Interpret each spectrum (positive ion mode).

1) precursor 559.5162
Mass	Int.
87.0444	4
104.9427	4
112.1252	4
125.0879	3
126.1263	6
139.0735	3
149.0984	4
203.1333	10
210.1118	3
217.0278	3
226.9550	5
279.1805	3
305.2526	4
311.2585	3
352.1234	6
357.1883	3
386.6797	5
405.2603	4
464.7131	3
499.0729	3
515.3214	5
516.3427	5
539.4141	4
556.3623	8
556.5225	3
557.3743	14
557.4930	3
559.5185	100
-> Best ion formula, uncertain: C34H68N2NaO2+. Another ion of the same compound would help confirm this. It comes off at 10.4 min.

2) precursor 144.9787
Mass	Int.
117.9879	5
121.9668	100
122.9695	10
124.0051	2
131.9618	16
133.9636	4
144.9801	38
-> Likely inorganic or metal-containing ion. This scan alone may not settle the call. (p = 0.72). It comes off at 10.2 min.

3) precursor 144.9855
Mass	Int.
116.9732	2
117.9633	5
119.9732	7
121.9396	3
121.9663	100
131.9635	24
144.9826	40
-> Likely inorganic or metal-containing ion. This scan alone may not settle the call. (p = 0.64). It comes off at 10.4 min.

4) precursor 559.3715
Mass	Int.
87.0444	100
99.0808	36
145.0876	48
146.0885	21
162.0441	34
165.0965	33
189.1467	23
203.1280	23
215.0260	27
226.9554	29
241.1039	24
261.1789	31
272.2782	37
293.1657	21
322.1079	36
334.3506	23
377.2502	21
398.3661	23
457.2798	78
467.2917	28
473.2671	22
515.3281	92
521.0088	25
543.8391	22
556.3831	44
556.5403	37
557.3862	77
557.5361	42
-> Small ions: 99.0808 C6H11O+, 87.0444 C4H7O2+. No formula scored well. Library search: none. It comes off at 10.5 min.

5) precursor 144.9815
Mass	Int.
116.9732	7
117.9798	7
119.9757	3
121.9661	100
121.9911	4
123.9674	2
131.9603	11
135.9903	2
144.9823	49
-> Likely inorganic or metal-containing ion. (p = 0.80). It comes off at 10.5 min.

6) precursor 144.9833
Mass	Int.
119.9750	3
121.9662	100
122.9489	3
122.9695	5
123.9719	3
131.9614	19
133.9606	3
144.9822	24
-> Likely inorganic or metal-containing ion. (p = 0.80). It comes off at 10.3 min.

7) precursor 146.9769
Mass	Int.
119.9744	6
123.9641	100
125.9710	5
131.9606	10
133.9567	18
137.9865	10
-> Likely inorganic or metal-containing ion. (p = 0.80). It comes off at 10.4 min.

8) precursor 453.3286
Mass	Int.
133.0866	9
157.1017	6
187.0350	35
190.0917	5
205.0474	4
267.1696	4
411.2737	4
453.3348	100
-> Small ions: 157.1017 C12H13+. No formula scored well. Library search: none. It comes off at 10.3 min.

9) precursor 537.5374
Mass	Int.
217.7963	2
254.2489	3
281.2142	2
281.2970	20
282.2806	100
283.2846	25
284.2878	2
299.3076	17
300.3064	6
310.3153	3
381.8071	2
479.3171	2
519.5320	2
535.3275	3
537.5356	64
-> The ion is C34H69N2O2+. This scan alone may not settle the call. It comes off at 10.4 min.

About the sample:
Species: Homo sapiens
Mass spectrometer: maXis
Study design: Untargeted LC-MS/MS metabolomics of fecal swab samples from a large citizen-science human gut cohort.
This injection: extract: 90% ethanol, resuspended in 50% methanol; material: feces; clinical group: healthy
Data set: AmericanGut3K dataset
